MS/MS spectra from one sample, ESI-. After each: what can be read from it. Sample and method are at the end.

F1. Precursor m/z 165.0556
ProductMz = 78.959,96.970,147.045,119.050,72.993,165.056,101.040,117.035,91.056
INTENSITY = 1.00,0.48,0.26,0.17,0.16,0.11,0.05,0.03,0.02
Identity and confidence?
The ion is C9H9O3-. Some main peaks are unassigned, so the spectrum may be mixed. The spectrum may be mixed. tR 5.2 min. CE 60.

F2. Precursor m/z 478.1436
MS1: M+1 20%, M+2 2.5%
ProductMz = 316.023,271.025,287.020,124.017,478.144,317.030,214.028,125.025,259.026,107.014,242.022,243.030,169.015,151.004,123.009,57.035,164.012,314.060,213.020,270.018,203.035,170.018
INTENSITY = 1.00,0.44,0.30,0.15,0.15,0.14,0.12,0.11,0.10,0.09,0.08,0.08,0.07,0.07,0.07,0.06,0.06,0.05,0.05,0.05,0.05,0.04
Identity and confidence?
Tentatively Lindleyin, CC(=O)CCc1ccc(OC2OC(COC(=O)c3cc(O)c(O)c(O)c3)C(O)C(O)C2O)cc1 or a related isomer (C23H26O11, [M-H]-). The selected precursor is its M+1 isotope peak. (p = 0.51). tR 5.3 min. CE 60.

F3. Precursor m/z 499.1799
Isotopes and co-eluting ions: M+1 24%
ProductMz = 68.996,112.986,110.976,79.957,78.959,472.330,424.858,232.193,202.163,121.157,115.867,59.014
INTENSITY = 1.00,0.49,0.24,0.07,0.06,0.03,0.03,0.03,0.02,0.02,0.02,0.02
annotation = CH2NaO2-,C2H2NaO4-,-,-,-,-,-,-,-,-,-,-
Which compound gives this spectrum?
Tentative composition C21H32NaO12-. Another ion of the same compound would help confirm this. (p = 0.65). tR 5.3 min. CE 60.

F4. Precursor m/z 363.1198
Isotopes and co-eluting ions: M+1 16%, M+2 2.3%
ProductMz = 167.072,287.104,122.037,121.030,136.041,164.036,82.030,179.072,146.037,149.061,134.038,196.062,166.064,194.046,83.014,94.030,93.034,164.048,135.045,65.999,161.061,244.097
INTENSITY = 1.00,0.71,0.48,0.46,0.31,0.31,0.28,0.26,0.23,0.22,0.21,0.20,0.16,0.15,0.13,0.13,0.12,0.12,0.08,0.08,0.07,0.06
annotation = C9H11O3-,C15H15N2O4-,C7H6O2-•,C7H5O2-,C7H6NO2-,C8H6NO3-,C4H4NO-,C10H11O3-,C9H6O2-•,C9H9O2-,C8H6O2-•,C9H10NO4-,C9H10O3-•,C9H8NO4-,C4H3O2-,C5H4NO-,C6H5O-,C9H8O3-•,C8H7O2-,C3NO-,C10H9O2-,C14H14NO3-
What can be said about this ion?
C17H19N2O7-; most likely C17H20N2O7 as [M-H]-. No structure assigned. A better scan would help confirm this. (p = 0.87). tR 5.4 min. CE 60.

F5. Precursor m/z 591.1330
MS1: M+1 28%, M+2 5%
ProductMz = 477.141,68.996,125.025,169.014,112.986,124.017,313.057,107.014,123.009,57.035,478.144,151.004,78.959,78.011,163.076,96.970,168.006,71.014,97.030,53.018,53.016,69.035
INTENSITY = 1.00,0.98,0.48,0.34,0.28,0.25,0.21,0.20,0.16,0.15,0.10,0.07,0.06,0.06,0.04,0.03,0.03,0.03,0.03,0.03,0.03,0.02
annotation = -,CF3-,C6H5O3-,C7H5O5-,C2F3O2-,C6H4O3-•,C13H13O9-,-,-,C3H5O-,-,-,-,-,C10H11O2-,-,-,-,-,-,-,-
Annotation?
Tentatively Lindleyin, CC(=O)CCc1ccc(OC2OC(COC(=O)c3cc(O)c(O)c(O)c3)C(O)C(O)C2O)cc1 or a related isomer (C23H26O11, [M+CF3COO]-). Another ion of the same compound would help confirm this. (p = 0.51). tR 5.3 min. CE 60.

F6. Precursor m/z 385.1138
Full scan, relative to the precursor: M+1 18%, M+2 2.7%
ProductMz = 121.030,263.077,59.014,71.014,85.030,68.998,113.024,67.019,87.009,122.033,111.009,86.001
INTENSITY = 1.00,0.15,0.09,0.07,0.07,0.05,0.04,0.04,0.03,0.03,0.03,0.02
annotation = C7H5O2-,C10H15O8-,C2H3O2-,C3H3O2-,C4H5O2-,C3HO2-,C5H5O3-,-,-,-,-,-
Which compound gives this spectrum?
Tentatively COC1C(C(=O)O)OC(OCC(O)COC(=O)c2ccccc2)C(O)C1O or a related isomer (C17H22O10, [M-H]-). (p = 0.52). tR 5.4 min. CE 60.

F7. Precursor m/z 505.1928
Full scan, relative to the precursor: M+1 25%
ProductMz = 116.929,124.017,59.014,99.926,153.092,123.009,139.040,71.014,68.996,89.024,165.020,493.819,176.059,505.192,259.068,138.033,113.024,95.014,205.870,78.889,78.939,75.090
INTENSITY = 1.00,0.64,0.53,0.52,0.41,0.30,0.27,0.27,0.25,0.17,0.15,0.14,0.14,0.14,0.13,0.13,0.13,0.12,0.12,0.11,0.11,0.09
annotation = -,C6H4O3-•,C2H3O2-,-,C9H13O2-,-,C7H7O3-,C3H3O2-,-,C3H5O3-,C8H5O4-,-,-,C22H33O13- precursor,C7H15O10-,C7H6O3-•,C5H5O3-,C5H3O2-,-,-,-,-
Identity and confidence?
C22H33O13-; most likely C22H34O13 as [M-H]-. No structure assigned. A better scan would help confirm this. (p = 0.92). tR 5.4 min. CE 60.

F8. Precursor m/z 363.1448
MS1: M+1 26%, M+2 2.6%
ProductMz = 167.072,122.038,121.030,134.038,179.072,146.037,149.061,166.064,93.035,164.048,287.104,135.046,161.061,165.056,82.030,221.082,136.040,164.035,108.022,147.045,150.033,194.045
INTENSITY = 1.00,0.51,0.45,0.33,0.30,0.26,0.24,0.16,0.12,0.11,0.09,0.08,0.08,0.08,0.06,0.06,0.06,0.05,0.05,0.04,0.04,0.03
annotation = C9H11O3- (piece *Oc1ccc(CCCO)cc1O),C7H6O2-•,C7H5O2- (piece *c1ccc(O)c(OC)c1),C8H6O2-•,C10H11O3-,C9H6O2-•,C9H9O2- (piece *c1ccc(CCCO)cc1O),C9H10O3-•,C6H5O-,C9H8O3-•,-,C8H7O2-,C10H9O2-,C9H9O3- (piece *Oc1ccc(CCCO)cc1O),-,C12H13O4-,-,-,-,-,-,-
Which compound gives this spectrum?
[M-H]- of C19H24O7, probably COc1cc(C(O)C(CO)Oc2ccc(CCCO)cc2O)ccc1O. (p = 0.72). tR 5.4 min. CE 60.
Structure candidates for C19H24O7 [M-H]-, most likely first: COc1cc(C(O)C(CO)Oc2ccc(CCCO)cc2O)ccc1O (0.72) | something else (0.28)

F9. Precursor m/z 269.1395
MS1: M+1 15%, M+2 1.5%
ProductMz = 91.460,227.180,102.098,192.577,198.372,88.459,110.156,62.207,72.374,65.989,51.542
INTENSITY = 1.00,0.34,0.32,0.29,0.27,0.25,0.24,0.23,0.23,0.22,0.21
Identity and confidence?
Tentative composition C14H21O5-. Some main peaks are unassigned, so the spectrum may be mixed. tR 5.3 min. CE 60.

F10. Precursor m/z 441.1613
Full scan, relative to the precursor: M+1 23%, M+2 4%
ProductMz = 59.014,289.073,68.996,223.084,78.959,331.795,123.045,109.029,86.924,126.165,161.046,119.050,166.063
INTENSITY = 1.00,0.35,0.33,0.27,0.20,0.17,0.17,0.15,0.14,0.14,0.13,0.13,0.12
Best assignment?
Tentative composition C17H29O13-. tR 5.3 min. CE 60.

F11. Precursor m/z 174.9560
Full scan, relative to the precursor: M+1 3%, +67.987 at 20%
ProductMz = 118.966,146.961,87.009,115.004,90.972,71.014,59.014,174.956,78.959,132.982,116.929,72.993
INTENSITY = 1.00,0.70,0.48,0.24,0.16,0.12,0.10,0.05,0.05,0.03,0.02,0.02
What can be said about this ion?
Likely calcium adduct ion: CaC3H3O6-. (p = 0.89). tR 5.3 min. CE 60.

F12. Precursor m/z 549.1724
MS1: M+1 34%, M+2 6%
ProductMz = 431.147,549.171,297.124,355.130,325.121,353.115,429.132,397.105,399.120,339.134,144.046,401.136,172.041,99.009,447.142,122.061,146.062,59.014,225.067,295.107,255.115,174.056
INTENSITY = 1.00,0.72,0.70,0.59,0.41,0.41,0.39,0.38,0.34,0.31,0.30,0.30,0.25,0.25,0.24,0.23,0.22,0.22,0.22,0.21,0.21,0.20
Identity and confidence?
Precursor loses C12H20O10 to 225.067. Small ions: 122.061 C7H8NO-, 99.009 C4H3O3-, 59.014 C2H3O2-. Formula: undetermined. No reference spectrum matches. tR 5.4 min. CE 60.

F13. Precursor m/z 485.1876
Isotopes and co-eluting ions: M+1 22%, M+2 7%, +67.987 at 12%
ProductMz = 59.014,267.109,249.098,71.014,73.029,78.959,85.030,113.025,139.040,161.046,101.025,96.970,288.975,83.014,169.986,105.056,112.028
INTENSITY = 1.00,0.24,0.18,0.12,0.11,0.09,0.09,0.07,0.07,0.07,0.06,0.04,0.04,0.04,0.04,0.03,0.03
annotation = C2H3O2-,C10H19O8-,C10H17O7-,C3H3O2-,C3H5O2-,-,C4H5O2-,C5H5O3-,C7H7O3-,C6H9O5-,C4H5O3-,-,-,-,-,-,-
What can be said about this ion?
Tentative composition C19H33O14-. (p = 0.89). tR 5.3 min. CE 60.

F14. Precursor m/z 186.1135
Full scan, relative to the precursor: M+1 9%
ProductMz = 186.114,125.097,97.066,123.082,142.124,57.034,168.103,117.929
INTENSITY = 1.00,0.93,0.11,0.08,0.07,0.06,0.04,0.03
annotation = C9H16NO3- precursor,C8H13O-,C6H9O-,C8H11O-,C8H16NO-,C3H5O-,C9H14NO2-,-
What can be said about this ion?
Tentatively 9-amino-9-oxononanoic acid, NC(=O)CCCCCCCC(=O)O (C9H17NO3, [M-H]-). (p = 0.60). tR 5.3 min. CE 60.
Structure candidates for C9H17NO3 [M-H]-, most likely first: 9-amino-9-oxononanoic acid, NC(=O)CCCCCCCC(=O)O (0.60) | 8-amino-2-methyl-8-oxooctanoic acid, CC(CCCCCC(N)=O)C(=O)O (0.04) | something else (0.36)

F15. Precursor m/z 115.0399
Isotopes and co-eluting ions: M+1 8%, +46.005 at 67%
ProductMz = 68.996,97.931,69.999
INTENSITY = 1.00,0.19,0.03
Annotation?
Tentative composition C5H7O3-. Some main peaks are unassigned, so the spectrum may be mixed. tR 5.4 min. CE 60.

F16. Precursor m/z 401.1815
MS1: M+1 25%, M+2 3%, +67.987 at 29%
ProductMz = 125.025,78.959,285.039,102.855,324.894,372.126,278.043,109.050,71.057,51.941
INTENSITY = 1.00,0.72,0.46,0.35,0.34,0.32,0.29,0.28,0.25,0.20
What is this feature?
Tentative composition C19H29O9-. A better scan would help confirm this. Some main peaks are unassigned, so the spectrum may be mixed. tR 5.2 min. CE 60.

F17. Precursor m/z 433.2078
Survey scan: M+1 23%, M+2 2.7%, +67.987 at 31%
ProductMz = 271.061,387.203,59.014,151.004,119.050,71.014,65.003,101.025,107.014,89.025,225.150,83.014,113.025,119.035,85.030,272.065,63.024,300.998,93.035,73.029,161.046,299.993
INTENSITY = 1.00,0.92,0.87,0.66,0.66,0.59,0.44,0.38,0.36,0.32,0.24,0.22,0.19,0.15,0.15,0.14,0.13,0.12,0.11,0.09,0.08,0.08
annotation = -,C19H31O8-,C2H3O2-,-,C8H7O-,C3H3O2-,C4HO-,C4H5O3-,-,C3H5O3-,C13H21O3-,C4H3O2-,C5H5O3-,C4H7O4-,C4H5O2-,-,C5H3-,-,C6H5O-,C3H5O2-,C6H9O5-,-
Best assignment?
The ion is C20H33O10-. (p = 0.94). tR 5.4 min. CE 60.

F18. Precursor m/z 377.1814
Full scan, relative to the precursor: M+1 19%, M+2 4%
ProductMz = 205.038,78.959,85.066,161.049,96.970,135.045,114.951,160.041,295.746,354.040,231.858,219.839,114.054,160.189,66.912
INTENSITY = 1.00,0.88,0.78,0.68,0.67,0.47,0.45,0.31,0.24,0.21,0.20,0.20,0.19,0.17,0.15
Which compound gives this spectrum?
Tentative composition C17H29O9-. A better scan would help confirm this. Some main peaks are unassigned, so the spectrum may be mixed. tR 5.4 min. CE 60.

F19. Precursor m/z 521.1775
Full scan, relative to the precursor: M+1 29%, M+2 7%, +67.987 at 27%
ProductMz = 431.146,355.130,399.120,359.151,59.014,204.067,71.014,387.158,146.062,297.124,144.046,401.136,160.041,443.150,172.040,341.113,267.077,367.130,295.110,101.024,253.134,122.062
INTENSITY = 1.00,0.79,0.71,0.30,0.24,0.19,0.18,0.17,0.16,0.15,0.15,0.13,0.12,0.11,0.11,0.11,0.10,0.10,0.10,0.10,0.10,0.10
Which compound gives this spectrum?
Small ions: 122.062 C7H8NO-, 101.024 C4H5O3-, 71.014 C3H3O2-, 59.014 C2H3O2-. Formula: undetermined. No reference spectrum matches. tR 5.3 min. CE 60.

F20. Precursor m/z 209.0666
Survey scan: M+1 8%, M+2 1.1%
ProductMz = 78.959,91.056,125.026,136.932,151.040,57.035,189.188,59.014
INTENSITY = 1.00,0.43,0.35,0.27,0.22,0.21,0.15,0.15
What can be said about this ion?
Tentative composition C7H13O7-. A better scan would help confirm this. Some main peaks are unassigned, so the spectrum may be mixed. tR 5.3 min. CE 60.

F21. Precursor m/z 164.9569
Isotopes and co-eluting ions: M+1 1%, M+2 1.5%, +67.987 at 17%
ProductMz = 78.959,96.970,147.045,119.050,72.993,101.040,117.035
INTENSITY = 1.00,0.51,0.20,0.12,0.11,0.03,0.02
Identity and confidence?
Reads as inorganic or metal-containing ion. A better scan would help confirm this. (p = 0.78). tR 5.2 min. CE 60.

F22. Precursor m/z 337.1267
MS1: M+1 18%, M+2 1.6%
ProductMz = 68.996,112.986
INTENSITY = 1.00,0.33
annotation = CH2NaO2-,C2H2NaO4-
Identity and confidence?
Tentative composition C15H22NaO7-. Another ion of the same compound would help confirm this. (p = 0.83). tR 5.3 min. CE 60.

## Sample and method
MS platform: Thermo Q Exactive Orbitrap
Run type: pooled QC
Method: negative mode
Sample metadata: chromatography: Reversed phase; ACQUITY UPLC BEH C18 (100 x 2.1mm,1.7um); material: Plant
Title: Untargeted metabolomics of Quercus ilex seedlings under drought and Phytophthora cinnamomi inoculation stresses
